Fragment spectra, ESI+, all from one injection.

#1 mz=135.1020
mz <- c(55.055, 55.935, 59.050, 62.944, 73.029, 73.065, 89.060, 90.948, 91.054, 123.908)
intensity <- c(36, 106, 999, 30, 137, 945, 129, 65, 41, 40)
assignment <- c(NA, NA, "C3H7O+ (loss of C3H8O2)", NA, "C3H5O2+ (loss of C3H10O)", "C4H9O+ (loss of C2H6O2)", "C4H9O2+ (loss of C2H6O)", NA, NA, NA)
Identity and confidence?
Likely Diglyme, COCCOCCOC (C6H14O3, [M+H]+). Likely class: Organooxygen compounds. Estimated probability 0.71. It comes off at 0.7 min.
Chance of each structure for C6H14O3 [M+H]+: 71% Diglyme, COCCOCCOC; 29% other

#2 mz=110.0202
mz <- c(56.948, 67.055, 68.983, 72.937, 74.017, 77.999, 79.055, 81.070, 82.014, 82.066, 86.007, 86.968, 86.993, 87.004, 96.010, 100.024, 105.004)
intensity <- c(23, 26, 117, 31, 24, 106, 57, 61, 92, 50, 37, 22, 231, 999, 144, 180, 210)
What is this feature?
Probably not a sample metabolite as such: magnesium adduct ion, MgC2H4N3O+. Estimated probability 0.65. It comes off at 0.9 min.

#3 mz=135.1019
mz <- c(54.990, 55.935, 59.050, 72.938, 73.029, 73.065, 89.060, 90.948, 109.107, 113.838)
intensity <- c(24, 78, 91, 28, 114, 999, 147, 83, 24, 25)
assignment <- c(NA, NA, "C3H7O+ (loss of C3H8O2)", NA, "C3H5O2+ (loss of C3H10O)", "C4H9O+ from *CCOCC", "C4H9O2+ (loss of C2H6O)", NA, NA, NA)
Identity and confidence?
Likely 2-(2-Ethoxyethoxy)ethanol, CCOCCOCCO (C6H14O3, [M+H]+). Estimated probability 0.79. It comes off at 1.7 min.
Chance of each structure for C6H14O3 [M+H]+: 79% 2-(2-Ethoxyethoxy)ethanol, CCOCCOCCO; 21% other

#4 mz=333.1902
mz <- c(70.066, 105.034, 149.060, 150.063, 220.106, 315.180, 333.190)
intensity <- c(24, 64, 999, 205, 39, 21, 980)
assignment <- c(NA, "C7H5O+", "C9H9O2+", NA, NA, NA, "C15H26N4NaO3+ (precursor)")
Annotation?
Ion formula probably C15H26N4NaO3+. Another ion of the same compound would help confirm this. Estimated probability 0.73. It comes off at 1.8 min.

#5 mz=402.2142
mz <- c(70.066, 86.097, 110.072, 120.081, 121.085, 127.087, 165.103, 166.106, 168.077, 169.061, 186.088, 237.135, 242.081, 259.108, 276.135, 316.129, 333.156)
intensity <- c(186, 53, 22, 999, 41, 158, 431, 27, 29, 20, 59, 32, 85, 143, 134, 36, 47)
assignment <- c("C4H8N+", "C5H12N+", NA, "C8H10N+", NA, "C6H11N2O+", "C9H13N2O+", NA, NA, NA, "C7H12N3O3+", NA, "C14H12NO3+", "C14H15N2O3+", "C14H18N3O3+", NA, "C16H21N4O4+ (loss of C4H7N)")
Best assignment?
Ion formula probably C20H28N5O4+. Estimated probability 0.51. It comes off at 2.3 min.

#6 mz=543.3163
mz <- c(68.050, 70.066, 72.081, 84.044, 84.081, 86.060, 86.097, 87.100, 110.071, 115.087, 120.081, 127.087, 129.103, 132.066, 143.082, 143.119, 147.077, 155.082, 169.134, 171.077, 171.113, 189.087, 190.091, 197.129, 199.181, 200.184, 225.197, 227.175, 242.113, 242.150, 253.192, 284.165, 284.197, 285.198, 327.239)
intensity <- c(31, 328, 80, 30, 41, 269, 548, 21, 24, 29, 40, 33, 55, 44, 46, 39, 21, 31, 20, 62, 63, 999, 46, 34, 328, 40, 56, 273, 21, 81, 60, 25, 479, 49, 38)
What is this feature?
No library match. Tentative formulas, best first: C24H43N6O8+ (94% of fragment height). Fragments with one fitting formula: 171.113 C8H15N2O2+, 171.077 C7H11N2O3+, 129.103 C6H13N2O+, 86.097 C5H12N+, 86.060 C4H8NO+, 72.081 C4H10N+, 70.066 C4H8N+. Often a marker: 86.097 (leucine or isoleucine immonium), 70.066 (proline immonium); isomers are possible. It comes off at 2.3 min.

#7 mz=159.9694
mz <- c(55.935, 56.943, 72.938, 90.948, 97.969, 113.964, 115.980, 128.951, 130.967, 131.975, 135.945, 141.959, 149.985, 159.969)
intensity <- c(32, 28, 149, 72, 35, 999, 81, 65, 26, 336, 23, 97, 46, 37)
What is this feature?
Likely inorganic or metal-containing ion. Estimated probability 0.80. It comes off at 3.0 min.

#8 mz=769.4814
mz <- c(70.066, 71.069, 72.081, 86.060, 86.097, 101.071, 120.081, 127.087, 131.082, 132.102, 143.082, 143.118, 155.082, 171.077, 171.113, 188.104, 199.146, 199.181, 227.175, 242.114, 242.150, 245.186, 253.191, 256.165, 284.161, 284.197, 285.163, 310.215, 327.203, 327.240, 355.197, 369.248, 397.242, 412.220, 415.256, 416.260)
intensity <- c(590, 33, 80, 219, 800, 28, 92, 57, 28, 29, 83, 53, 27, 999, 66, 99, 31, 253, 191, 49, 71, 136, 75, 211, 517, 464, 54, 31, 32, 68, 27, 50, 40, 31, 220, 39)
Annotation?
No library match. No formula scored well. Fragments with one fitting formula: 171.113 C8H15N2O2+, 171.077 C7H11N2O3+, 143.118 C7H15N2O+, 143.082 C6H11N2O2+, 127.087 C6H11N2O+, 120.081 C8H10N+, 86.097 C5H12N+, 86.060 C4H8NO+, 72.081 C4H10N+, 70.066 C4H8N+. Often a marker: 86.097 (leucine or isoleucine immonium), 70.066 (proline immonium); isomers are possible. It comes off at 3.3 min.

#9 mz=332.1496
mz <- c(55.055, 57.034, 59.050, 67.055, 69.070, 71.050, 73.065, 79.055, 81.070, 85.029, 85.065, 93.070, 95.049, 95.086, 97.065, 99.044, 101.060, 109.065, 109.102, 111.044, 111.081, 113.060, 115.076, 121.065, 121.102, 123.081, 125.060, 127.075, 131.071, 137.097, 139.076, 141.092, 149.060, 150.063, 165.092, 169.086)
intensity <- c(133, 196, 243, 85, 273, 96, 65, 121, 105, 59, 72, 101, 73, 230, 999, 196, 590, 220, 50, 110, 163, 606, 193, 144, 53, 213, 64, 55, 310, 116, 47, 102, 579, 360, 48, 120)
assignment <- c("C4H7+", "C3H5O+", "C3H7O+", "C5H7+", "C5H9+", "C4H7O+", "C4H9O+", "C6H7+", "C6H9+", "C4H5O2+", "C5H9O+", "C7H9+", "C6H7O+", "C7H11+", "C6H9O+", "C5H7O2+", "C5H9O2+", "C7H9O+", "C8H13+", "C6H7O2+", "C7H11O+", "C6H9O2+", "C6H11O2+", "C8H9O+", "C9H13+", "C8H11O+", "C7H9O2+", "C7H11O2+", "C6H11O3+", "C9H13O+", "C8H11O2+", "C8H13O2+", "C9H9O2+", NA, "C10H13O2+", "C9H13O3+")
What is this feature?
Ion formula probably C18H22NO5+. Estimated probability 0.59. It comes off at 3.8 min.

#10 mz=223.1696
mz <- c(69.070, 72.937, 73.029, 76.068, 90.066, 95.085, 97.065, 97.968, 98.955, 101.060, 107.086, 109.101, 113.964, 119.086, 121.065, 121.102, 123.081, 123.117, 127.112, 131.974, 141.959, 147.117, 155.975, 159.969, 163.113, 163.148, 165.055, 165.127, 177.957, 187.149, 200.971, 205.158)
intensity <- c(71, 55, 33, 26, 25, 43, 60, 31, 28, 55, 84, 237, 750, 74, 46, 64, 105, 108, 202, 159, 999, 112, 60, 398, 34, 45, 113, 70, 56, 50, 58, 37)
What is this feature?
Likely formula C14H22O2 ([M+H]+, ion C14H23O2+). Some main peaks are unassigned, so the spectrum may be mixed. It comes off at 4.1 min.

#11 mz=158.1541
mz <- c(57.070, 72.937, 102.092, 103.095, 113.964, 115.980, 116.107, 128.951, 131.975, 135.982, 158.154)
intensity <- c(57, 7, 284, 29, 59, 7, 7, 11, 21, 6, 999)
assignment <- c("C4H9+", NA, NA, NA, NA, NA, NA, NA, NA, NA, "C9H20NO+ (precursor)")
Which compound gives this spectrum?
Ion formula probably C9H20NO+. Another ion of the same compound would help confirm this. Estimated probability 0.85. It comes off at 4.3 min.

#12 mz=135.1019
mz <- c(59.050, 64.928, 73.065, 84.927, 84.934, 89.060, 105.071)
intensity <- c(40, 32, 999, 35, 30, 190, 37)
assignment <- c(NA, NA, "C4H9O+ (loss of C2H6O2)", NA, NA, "C4H9O2+ (loss of C2H6O)", NA)
Identity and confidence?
Tentatively 2-(2-Ethoxyethoxy)ethanol, CCOCCOCCO or a related isomer (C6H14O3, [M+H]+). Likely class: Organooxygen compounds. Estimated probability 0.53. It comes off at 4.3 min.
Chance of each structure for C6H14O3 [M+H]+: 48% 2-(2-Ethoxyethoxy)ethanol, CCOCCOCCO; 52% other

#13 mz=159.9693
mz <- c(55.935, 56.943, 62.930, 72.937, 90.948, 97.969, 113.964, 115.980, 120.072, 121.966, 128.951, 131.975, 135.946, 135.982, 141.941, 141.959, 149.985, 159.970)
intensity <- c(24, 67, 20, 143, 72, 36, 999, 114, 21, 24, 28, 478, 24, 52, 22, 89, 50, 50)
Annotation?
Likely inorganic or metal-containing ion. Estimated probability 0.80. It comes off at 4.4 min.

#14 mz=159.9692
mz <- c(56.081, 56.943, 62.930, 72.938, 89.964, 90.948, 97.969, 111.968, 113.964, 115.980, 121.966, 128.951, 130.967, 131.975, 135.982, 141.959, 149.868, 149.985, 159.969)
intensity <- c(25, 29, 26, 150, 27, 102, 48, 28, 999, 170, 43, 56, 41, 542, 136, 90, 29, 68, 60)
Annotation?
Likely inorganic or metal-containing ion. Estimated probability 0.80. It comes off at 5.2 min.

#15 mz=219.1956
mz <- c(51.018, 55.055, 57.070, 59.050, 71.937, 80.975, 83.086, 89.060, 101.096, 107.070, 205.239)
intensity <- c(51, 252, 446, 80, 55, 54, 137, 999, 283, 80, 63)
assignment <- c(NA, "C4H7+", "C4H9+ from *CCCC", "C3H7O+", NA, NA, "C6H11+", NA, "C6H13O+ from *CCOCCCC", "C4H11O3+", NA)
Best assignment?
Likely 1-[2-(2-butoxyethoxy)ethoxy]butane, CCCCOCCOCCOCCCC (C12H26O3, [M+H]+). Likely class: Organooxygen compounds. Estimated probability 0.71. It comes off at 5.3 min.
Chance of each structure for C12H26O3 [M+H]+: 71% 1-[2-(2-butoxyethoxy)ethoxy]butane, CCCCOCCOCCOCCCC; 29% other

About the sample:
Organism or sample type: Homo sapiens
Acquired on: Q Exactive
Preparation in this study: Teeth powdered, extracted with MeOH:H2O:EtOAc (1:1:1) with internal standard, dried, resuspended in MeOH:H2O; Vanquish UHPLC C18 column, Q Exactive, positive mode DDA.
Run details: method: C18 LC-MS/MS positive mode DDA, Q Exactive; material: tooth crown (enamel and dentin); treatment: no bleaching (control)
Project: phase 3 300 human teeth samples
Accession: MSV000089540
